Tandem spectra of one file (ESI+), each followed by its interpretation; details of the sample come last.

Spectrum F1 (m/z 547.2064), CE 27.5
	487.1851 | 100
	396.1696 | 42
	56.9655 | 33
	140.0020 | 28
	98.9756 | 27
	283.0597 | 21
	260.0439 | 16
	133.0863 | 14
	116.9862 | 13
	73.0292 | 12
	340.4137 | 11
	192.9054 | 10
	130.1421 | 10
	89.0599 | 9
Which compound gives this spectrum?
Precursor loses C2H4O2 to 487.1851. Low-mass fragments fit 133.0863 C6H13O3+, 89.0599 C4H9O2+. No confident formula. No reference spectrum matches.

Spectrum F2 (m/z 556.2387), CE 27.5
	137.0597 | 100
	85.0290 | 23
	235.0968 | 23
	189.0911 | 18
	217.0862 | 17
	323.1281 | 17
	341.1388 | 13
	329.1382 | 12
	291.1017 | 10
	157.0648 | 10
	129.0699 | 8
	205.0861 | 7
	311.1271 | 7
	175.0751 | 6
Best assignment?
Tentatively COc1cc(C2OCC(C(O)c3ccc(OC4OC(CO)C(O)C(O)C4O)c(OC)c3)C2CO)ccc1O or a related isomer (C26H34O12, [M+NH4]+). Class: Lignan glycosides.
Peak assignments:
  85.0290 = C4H5O2+
  129.0699 = C10H9+
  137.0597 = C8H9O2+
  157.0648 = C11H9O+
  175.0751 = C11H11O2+
  189.0911 = C12H13O2+
  205.0861 = C12H13O3+
  217.0862 = C13H13O3+
  235.0968 = C13H15O4+
  291.1017 = C19H15O3+
  329.1382 = C19H21O5+

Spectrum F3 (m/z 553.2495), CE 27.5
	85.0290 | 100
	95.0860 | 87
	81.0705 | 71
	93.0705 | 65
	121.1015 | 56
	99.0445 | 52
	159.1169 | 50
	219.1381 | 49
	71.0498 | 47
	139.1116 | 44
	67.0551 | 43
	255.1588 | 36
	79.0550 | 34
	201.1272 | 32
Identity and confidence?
Low-mass fragments fit 159.1169 C12H15+, 139.1116 C9H15O+, 121.1015 C9H13+, 99.0445 C5H7O2+, 95.0860 C7H11+, 93.0705 C7H9+, 85.0290 C4H5O2+, 81.0705 C6H9+. No confident formula. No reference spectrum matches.

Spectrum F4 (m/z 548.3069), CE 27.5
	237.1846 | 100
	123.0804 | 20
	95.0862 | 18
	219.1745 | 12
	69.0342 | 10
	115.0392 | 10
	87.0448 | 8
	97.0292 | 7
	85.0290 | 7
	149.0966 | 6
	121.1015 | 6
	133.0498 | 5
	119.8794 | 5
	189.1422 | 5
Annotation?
Best ion formula, uncertain: C26H46NO11+.
Peak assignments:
  69.0342 = C4H5O+
  85.0290 = C4H5O2+
  87.0448 = C4H7O2+
  95.0862 = C7H11+
  97.0292 = C5H5O2+
  115.0392 = C5H7O3+
  121.1015 = C9H13+
  123.0804 = C8H11O+
  133.0498 = C5H9O4+
  149.0966 = C10H13O+
  219.1745 = C15H23O+
  237.1846 = C15H25O2+

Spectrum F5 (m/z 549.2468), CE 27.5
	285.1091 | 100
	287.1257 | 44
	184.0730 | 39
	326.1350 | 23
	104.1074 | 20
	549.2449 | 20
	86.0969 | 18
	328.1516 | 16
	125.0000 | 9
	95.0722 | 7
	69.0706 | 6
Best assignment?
Low-mass fragments fit 104.1074 C5H14NO+, 86.0969 C5H12N+. No confident formula. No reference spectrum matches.

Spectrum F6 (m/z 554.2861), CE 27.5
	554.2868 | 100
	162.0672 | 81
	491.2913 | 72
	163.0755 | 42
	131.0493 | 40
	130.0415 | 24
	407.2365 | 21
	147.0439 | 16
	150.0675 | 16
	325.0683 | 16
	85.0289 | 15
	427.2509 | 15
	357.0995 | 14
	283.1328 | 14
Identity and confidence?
Low-mass fragments fit 85.0289 C4H5O2+. Candidate ion formulas, none certain: C30H40N3O7+ (84% of fragment height). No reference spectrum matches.

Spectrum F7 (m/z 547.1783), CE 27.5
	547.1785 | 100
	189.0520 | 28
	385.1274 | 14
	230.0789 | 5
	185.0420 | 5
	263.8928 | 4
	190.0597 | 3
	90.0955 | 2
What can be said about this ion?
Best ion formula, uncertain: C25H32NaO12+.
Peak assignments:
  185.0420 = C6H10NaO5+
  189.0520 = C9H10NaO3+
  190.0597 = C9H11NaO3+•
  230.0789 = C10H14O6+•
  547.1785 = C25H32NaO12+ (precursor)

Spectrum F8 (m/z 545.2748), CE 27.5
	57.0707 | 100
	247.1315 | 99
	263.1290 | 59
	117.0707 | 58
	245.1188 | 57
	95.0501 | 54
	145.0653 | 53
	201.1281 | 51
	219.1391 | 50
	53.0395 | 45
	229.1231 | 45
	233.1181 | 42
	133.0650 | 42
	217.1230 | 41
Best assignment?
Best ion formula, uncertain: C30H41O9+.
Peak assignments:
  53.0395 = C4H5+
  57.0707 = C4H9+
  95.0501 = C6H7O+
  117.0707 = C9H9+
  133.0650 = C9H9O+
  145.0653 = C10H9O+
  201.1281 = C14H17O+
  217.1230 = C14H17O2+
  219.1391 = C14H19O2+
  229.1231 = C15H17O2+
  233.1181 = C14H17O3+
  263.1290 = C15H19O4+

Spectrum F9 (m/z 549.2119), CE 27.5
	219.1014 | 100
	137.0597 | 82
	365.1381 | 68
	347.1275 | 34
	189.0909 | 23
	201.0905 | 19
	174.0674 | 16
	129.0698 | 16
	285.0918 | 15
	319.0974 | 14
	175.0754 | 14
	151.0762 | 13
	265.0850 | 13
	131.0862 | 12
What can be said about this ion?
Low-mass fragments fit 131.0862 C10H11+, 129.0698 C10H9+. No confident formula. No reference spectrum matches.

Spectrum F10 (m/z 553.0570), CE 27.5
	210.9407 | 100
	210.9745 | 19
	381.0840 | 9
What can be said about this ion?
Reads as inorganic or metal-containing ion.

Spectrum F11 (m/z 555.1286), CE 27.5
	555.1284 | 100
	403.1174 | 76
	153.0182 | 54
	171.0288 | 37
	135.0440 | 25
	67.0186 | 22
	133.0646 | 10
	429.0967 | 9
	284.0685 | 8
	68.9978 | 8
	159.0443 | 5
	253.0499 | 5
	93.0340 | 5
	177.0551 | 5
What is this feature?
Tentatively 2,3-Dihydropodocarpusflavone A, COc1ccc(-c2cc(=O)c3c(O)cc(O)c(-c4cc(C5CC(=O)c6c(O)cc(O)cc6O5)ccc4O)c3o2)cc1 or a related isomer (C31H22O10, [M+H]+). Class: Flavonoids.
Ranked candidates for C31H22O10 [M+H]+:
  2,3-Dihydropodocarpusflavone A, COc1ccc(-c2cc(=O)c3c(O)cc(O)c(-c4cc(C5CC(=O)c6c(O)cc(O)cc6O5)ccc4O)c3o2)cc1, p=39%
  something else, p=61%
Peak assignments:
  67.0186 = C4H3O+
  68.9978 = C3HO2+
  93.0340 = C6H5O+
  133.0646 = C9H9O+
  135.0440 = C8H7O2+
  153.0182 = C7H5O4+
  159.0443 = C10H7O2+
  171.0288 = C7H7O5+
  177.0551 = C10H9O3+
  253.0499 = C15H9O4+
  284.0685 = C16H12O5+•
  403.1174 = C24H19O6+ loss of C7H4O4
  429.0967 = C25H17O7+ loss of C6H6O3
  555.1284 = C31H23O10+ (precursor)

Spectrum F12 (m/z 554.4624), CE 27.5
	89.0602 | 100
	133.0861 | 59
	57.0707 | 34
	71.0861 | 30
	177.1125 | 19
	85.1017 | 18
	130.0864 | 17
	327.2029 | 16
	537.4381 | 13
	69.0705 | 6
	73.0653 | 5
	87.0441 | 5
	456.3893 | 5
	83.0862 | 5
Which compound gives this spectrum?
Tentatively CCCCCCCCCCCCCCCOCCOCCOCCOCCOCCOCCOCCO or a related isomer (C29H60O8, [M+NH4]+). Class: Organooxygen compounds.
Ranked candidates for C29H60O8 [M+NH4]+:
  CCCCCCCCCCCCCCCOCCOCCOCCOCCOCCOCCOCCO, p=63%
  something else, p=37%
Peak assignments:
  57.0707 = C4H9+
  69.0705 = C5H9+
  71.0861 = C5H11+
  73.0653 = C4H9O+
  83.0862 = C6H11+
  85.1017 = C6H13+
  87.0441 = C4H7O2+
  537.4381 = C29H61O8+ loss of NH3

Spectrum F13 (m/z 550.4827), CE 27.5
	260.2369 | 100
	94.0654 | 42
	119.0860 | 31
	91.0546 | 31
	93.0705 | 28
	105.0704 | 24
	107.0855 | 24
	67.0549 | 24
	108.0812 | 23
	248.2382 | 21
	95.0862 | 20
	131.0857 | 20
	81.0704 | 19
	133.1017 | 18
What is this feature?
Best ion formula, uncertain: C34H64NO4+.
Peak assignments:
  67.0549 = C5H7+
  81.0704 = C6H9+
  91.0546 = C7H7+
  93.0705 = C7H9+
  94.0654 = C6H8N+
  95.0862 = C7H11+
  105.0704 = C8H9+
  107.0855 = C8H11+
  108.0812 = C7H10N+
  119.0860 = C9H11+
  131.0857 = C10H11+
  133.1017 = C10H13+
  248.2382 = C17H30N+
  260.2369 = C18H30N+

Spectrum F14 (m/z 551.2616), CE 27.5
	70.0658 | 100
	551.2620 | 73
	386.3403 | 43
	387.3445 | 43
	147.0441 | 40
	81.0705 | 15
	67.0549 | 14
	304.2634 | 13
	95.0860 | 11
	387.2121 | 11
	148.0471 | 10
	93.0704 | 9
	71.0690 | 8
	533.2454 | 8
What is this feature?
Low-mass fragments fit 95.0860 C7H11+, 93.0704 C7H9+, 81.0705 C6H9+. No confident formula. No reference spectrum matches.

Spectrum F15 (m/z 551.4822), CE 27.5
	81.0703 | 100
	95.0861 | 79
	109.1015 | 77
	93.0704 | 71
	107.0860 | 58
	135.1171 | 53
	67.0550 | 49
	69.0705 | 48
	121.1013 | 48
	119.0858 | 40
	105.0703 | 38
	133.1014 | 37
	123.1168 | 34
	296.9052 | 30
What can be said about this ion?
Best ion formula, uncertain: C38H63O2+.
Peak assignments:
  67.0550 = C5H7+
  69.0705 = C5H9+
  81.0703 = C6H9+
  93.0704 = C7H9+
  95.0861 = C7H11+
  105.0703 = C8H9+
  107.0860 = C8H11+
  109.1015 = C8H13+
  119.0858 = C9H11+
  121.1013 = C9H13+
  123.1168 = C9H15+
  133.1014 = C10H13+
  135.1171 = C10H15+

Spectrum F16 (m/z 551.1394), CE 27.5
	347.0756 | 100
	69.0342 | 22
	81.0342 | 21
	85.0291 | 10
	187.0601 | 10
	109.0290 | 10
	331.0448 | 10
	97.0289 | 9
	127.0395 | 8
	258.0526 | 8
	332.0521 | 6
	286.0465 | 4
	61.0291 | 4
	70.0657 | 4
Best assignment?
Tentatively Syringetin 3-(6''-acetylglucoside), COc1cc(-c2oc3cc(O)cc(O)c3c(=O)c2OC2OC(COC(C)=O)C(O)C(O)C2O)cc(OC)c1O or a related isomer (C25H26O14, [M+H]+). Class: Flavonoids.
Ranked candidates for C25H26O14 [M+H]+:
  Syringetin 3-(6''-acetylglucoside), COc1cc(-c2oc3cc(O)cc(O)c3c(=O)c2OC2OC(COC(C)=O)C(O)C(O)C2O)cc(OC)c1O, p=58%
  something else, p=42%
Peak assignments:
  61.0291 = C2H5O2+
  69.0342 = C4H5O+
  81.0342 = C5H5O+
  85.0291 = C4H5O2+
  97.0289 = C5H5O2+
  109.0290 = C6H5O2+
  127.0395 = C6H7O3+
  187.0601 = C8H11O5+
  331.0448 = C16H11O8+
  347.0756 = C17H15O8+

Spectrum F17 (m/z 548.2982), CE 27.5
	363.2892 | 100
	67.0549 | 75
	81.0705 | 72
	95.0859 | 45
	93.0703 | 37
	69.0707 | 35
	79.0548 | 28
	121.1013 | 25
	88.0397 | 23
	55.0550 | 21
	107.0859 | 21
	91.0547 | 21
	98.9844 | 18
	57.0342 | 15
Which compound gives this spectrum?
A weak lead: LPS 20:3, C26H46NO9P, [M+H]+.
Peak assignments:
  55.0550 = C4H7+
  57.0342 = C3H5O+
  67.0549 = C5H7+
  69.0707 = C5H9+
  79.0548 = C6H7+
  81.0705 = C6H9+
  88.0397 = C3H6NO2+
  91.0547 = C7H7+
  93.0703 = C7H9+
  95.0859 = C7H11+
  98.9844 = H4O4P+
  107.0859 = C8H11+
  121.1013 = C9H13+
  363.2892 = C23H39O3+ loss of C3H8NO6P

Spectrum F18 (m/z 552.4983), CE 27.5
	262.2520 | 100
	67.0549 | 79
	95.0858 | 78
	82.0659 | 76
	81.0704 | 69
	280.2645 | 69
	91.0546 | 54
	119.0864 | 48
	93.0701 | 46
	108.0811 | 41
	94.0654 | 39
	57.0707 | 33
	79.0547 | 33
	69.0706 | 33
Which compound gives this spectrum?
Best ion formula, uncertain: C34H66NO4+.
Peak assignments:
  57.0707 = C4H9+
  67.0549 = C5H7+
  69.0706 = C5H9+
  79.0547 = C6H7+
  81.0704 = C6H9+
  82.0659 = C5H8N+
  91.0546 = C7H7+
  93.0701 = C7H9+
  94.0654 = C6H8N+
  95.0858 = C7H11+
  108.0811 = C7H10N+
  119.0864 = C9H11+
  280.2645 = C18H34NO+

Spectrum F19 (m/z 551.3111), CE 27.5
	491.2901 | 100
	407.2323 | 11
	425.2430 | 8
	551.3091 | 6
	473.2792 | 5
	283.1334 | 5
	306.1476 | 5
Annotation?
Best ion formula, uncertain: C32H43N2O6+.
Peak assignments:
  283.1334 = C18H19O3+
  407.2323 = C25H31N2O3+ loss of C7H12O3
  425.2430 = C25H33N2O4+ loss of C7H10O2
  473.2792 = C30H37N2O3+ loss of C2H6O3
  491.2901 = C30H39N2O4+ loss of C2H4O2
  551.3091 = C32H43N2O6+ (precursor)

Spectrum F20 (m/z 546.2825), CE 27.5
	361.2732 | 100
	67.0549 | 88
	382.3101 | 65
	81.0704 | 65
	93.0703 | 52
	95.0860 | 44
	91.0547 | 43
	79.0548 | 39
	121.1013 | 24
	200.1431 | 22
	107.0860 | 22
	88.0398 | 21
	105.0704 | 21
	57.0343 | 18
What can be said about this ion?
A weak lead: LPS 20:4, C26H44NO9P, [M+H]+.
Peak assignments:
  57.0343 = C3H5O+
  67.0549 = C5H7+
  79.0548 = C6H7+
  81.0704 = C6H9+
  88.0398 = C3H6NO2+
  91.0547 = C7H7+
  93.0703 = C7H9+
  95.0860 = C7H11+
  105.0704 = C8H9+
  107.0860 = C8H11+
  121.1013 = C9H13+
  200.1431 = C14H18N+
  361.2732 = C23H37O3+ loss of C3H8NO6P

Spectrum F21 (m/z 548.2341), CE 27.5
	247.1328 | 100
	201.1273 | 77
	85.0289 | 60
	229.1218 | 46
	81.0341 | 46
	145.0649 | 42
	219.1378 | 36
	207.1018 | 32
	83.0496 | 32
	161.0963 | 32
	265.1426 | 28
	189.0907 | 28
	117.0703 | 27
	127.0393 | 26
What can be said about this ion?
Best ion formula, uncertain: C24H38NO13+.
Peak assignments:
  81.0341 = C5H5O+
  83.0496 = C5H7O+
  85.0289 = C4H5O2+
  117.0703 = C9H9+
  127.0393 = C6H7O3+
  145.0649 = C10H9O+
  161.0963 = C11H13O+
  189.0907 = C12H13O2+
  201.1273 = C14H17O+
  207.1018 = C12H15O3+
  219.1378 = C14H19O2+
  229.1218 = C15H17O2+
  247.1328 = C15H19O3+

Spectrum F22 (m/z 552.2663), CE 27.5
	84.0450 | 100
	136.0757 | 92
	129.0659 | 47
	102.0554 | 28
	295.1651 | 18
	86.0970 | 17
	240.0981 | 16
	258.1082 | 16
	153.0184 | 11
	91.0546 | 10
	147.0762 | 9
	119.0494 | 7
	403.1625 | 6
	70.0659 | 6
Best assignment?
C25H38N5O9+; most likely C25H37N5O9 as [M+H]+. No structure assigned.
Peak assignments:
  70.0659 = C4H8N+
  84.0450 = C4H6NO+
  86.0970 = C5H12N+
  91.0546 = C7H7+
  102.0554 = C4H8NO2+
  119.0494 = C8H7O+
  129.0659 = C5H9N2O2+
  136.0757 = C8H10NO+
  147.0762 = C5H11N2O3+
  153.0184 = C7H5O4+
  240.0981 = C10H14N3O4+
  258.1082 = C10H16N3O5+
  295.1651 = C15H23N2O4+
  403.1625 = C19H23N4O6+ loss of C6H15NO3

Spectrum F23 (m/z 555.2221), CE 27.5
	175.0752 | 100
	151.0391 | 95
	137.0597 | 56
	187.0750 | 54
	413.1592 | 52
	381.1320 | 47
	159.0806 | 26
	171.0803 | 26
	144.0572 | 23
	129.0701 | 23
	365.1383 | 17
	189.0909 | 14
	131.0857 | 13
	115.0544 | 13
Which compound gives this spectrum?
C30H35O10+; most likely C30H34O10 as [M+H]+. No structure assigned.
Ranked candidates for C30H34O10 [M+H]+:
  Lappaol c, COc1cc(CC2C(=O)OCC2Cc2cc(OC)c(O)c(C(CO)C(O)c3ccc(O)c(OC)c3)c2)ccc1O, p=14%
  Lappaol E, COc1cc(CC2C(=O)OCC2Cc2ccc(OC(CO)C(O)c3ccc(O)c(OC)c3)c(OC)c2)ccc1O, p=6%
  something else, p=80%
Peak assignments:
  115.0544 = C9H7+
  129.0701 = C10H9+
  131.0857 = C10H11+
  137.0597 = C8H9O2+
  144.0572 = C10H8O+•
  151.0391 = C8H7O3+
  159.0806 = C11H11O+
  171.0803 = C12H11O+
  175.0752 = C11H11O2+
  187.0750 = C12H11O2+
  189.0909 = C12H13O2+
  365.1383 = C22H21O5+ loss of C8H14O5
  413.1592 = C23H25O7+ loss of C7H10O3

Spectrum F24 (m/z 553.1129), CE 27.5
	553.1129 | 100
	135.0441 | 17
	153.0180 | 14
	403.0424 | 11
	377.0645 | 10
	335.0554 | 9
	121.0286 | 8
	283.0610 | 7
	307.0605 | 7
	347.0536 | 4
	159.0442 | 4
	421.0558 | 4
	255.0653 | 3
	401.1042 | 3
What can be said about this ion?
Tentatively Podocarpusflavone A, COc1ccc(-c2cc(=O)c3c(O)cc(O)c(-c4cc(-c5cc(=O)c6c(O)cc(O)cc6o5)ccc4O)c3o2)cc1 or a related isomer (C31H20O10, [M+H]+).
Ranked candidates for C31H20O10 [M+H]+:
  Podocarpusflavone A, COc1ccc(-c2cc(=O)c3c(O)cc(O)c(-c4cc(-c5cc(=O)c6c(O)cc(O)cc6o5)ccc4O)c3o2)cc1, p=12%
  something else, p=88%
Peak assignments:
  121.0286 = C7H5O2+
  135.0441 = C8H7O2+
  153.0180 = C7H5O4+
  159.0442 = C10H7O2+
  255.0653 = C15H11O4+
  283.0610 = C16H11O5+
  307.0605 = C18H11O5+
  335.0554 = C19H11O6+
  421.0558 = C22H13O9+ loss of C9H8O
  553.1129 = C31H21O10+ (precursor)

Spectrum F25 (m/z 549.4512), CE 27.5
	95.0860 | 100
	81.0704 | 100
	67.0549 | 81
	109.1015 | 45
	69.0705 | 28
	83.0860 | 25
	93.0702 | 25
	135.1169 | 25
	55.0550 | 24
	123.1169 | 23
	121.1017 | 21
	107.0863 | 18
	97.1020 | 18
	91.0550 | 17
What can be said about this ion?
C34H61O5+; most likely C34H60O5 as [M+H]+. No structure assigned.
Peak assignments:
  55.0550 = C4H7+
  67.0549 = C5H7+
  69.0705 = C5H9+
  81.0704 = C6H9+
  83.0860 = C6H11+
  91.0550 = C7H7+
  93.0702 = C7H9+
  95.0860 = C7H11+
  97.1020 = C7H13+
  107.0863 = C8H11+
  109.1015 = C8H13+
  121.1017 = C9H13+
  123.1169 = C9H15+
  135.1169 = C10H15+

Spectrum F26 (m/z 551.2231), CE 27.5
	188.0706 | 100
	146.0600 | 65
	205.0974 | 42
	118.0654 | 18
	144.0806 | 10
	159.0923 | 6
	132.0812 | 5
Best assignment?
Candidate ion formulas, none certain: C26H35N2O11+ (83% of fragment height). If C26H35N2O11+: main product ions: 205.0974 C11H13N2O2+, 188.0706 C11H10NO2+, 159.0923 C10H11N2+, 146.0600 C9H8NO+, 144.0806 C10H10N+, 132.0812 C9H10N+, 118.0654 C8H8N+. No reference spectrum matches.

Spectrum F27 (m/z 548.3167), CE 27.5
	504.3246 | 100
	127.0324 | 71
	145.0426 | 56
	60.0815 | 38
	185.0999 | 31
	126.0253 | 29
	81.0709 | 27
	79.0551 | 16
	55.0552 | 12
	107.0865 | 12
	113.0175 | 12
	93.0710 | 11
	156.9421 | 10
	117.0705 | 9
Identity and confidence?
Low-mass fragments fit 117.0705 C9H9+. No confident formula. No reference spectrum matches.

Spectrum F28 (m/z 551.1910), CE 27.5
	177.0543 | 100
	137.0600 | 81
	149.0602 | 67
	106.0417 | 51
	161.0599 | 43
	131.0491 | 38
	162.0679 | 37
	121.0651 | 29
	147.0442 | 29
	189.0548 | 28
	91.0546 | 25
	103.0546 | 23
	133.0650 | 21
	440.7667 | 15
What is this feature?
Best ion formula, uncertain: C30H31O10+.
Peak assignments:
  91.0546 = C7H7+
  103.0546 = C8H7+
  106.0417 = C7H6O+•
  121.0651 = C8H9O+
  131.0491 = C9H7O+
  133.0650 = C9H9O+
  137.0600 = C8H9O2+
  147.0442 = C9H7O2+
  149.0602 = C9H9O2+
  161.0599 = C10H9O2+
  162.0679 = C10H10O2+•
  177.0543 = C10H9O3+
  189.0548 = C11H9O3+

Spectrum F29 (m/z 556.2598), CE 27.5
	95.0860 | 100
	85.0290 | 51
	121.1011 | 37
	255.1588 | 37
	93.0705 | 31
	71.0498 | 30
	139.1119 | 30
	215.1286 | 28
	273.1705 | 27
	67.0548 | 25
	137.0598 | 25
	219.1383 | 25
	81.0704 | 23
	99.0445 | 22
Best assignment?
Candidate ion formulas, none certain: C23H42NO14+ (91% of fragment height). If C23H42NO14+: fragments: 273.1705 C14H25O5+, 255.1588 C14H23O4+, 219.1383 C14H19O2+, 215.1286 C11H19O4+, 139.1119 C9H15O+, 137.0598 C8H9O2+, 121.1011 C9H13+, 99.0445 C5H7O2+, 95.0860 C7H11+, 93.0705 C7H9+, 85.0290 C4H5O2+, 81.0704 C6H9+, 71.0498 C4H7O+, 67.0548 C5H7+. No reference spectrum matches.

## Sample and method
Organism listed for the study: Ginkgo biloba
Acquired on: Q Exactive
Study: Reference metabolome of Ginkgo biloba, several tissues, redundant spectra removed
